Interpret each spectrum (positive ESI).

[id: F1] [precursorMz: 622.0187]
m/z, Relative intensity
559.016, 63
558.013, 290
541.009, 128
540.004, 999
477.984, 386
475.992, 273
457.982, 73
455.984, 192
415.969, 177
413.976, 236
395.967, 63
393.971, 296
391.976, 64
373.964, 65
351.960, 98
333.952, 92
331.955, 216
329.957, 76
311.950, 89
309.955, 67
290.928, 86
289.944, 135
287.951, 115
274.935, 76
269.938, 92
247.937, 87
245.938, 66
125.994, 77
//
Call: Reads as inorganic or metal-containing ion. A better scan would help confirm this. Confidence 0.75. Elutes at 836 s.

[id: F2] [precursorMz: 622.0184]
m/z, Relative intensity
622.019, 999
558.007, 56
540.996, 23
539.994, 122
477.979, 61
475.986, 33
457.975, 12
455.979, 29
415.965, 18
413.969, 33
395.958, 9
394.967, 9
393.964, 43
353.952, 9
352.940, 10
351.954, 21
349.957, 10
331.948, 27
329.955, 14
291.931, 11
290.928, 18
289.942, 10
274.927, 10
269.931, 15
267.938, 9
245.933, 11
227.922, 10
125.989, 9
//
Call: Reads as inorganic or metal-containing ion. Confidence 0.80. Elutes at 842 s.

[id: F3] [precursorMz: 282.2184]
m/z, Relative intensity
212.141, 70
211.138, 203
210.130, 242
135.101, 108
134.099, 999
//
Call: Tentatively N-phenyl-4-(2,4,4-trimethylpentan-2-yl)aniline, CC(C)(C)CC(C)(C)c1ccc(Nc2ccccc2)cc1 (C20H27N, [M+H]+). Likely class: Benzene and substituted derivatives. Confidence 0.58. Elutes at 559 s.
Chance of each structure for C20H27N [M+H]+: 0.58 N-phenyl-4-(2,4,4-trimethylpentan-2-yl)aniline, CC(C)(C)CC(C)(C)c1ccc(Nc2ccccc2)cc1 | 0.10 DBDPA, CC(C)(C)c1ccc(Nc2ccc(C(C)(C)C)cc2)cc1 | 0.06 4-(2-methylheptan-2-yl)-N-phenylaniline, CCCCCC(C)(C)c1ccc(Nc2ccccc2)cc1 | 0.26 something else
Peaks: 210.130 C15H16N+ loss of C5H12 | 134.099 C9H12N+

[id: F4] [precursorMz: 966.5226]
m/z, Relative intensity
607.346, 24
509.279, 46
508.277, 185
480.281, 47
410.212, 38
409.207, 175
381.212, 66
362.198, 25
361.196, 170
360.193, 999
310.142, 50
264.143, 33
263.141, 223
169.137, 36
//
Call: Best ion formula, uncertain: C48H72N9O12+. A better scan would help confirm this. Confidence 0.68. Elutes at 247 s.

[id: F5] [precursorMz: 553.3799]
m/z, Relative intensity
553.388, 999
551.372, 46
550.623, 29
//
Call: Reads as siloxane background ion. A better scan would help confirm this. Confidence 0.92. Elutes at 659 s.

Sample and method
Organism: Xanthomonas retroflexus and Paenibacillus amylolyticus
MS platform: microTOF LC
Sample metadata: medium: 50% tryptic soy agar; extract: pooled methanol, butanol and ethyl acetate; treatment: co-culture interaction zone; time: 24 h
Data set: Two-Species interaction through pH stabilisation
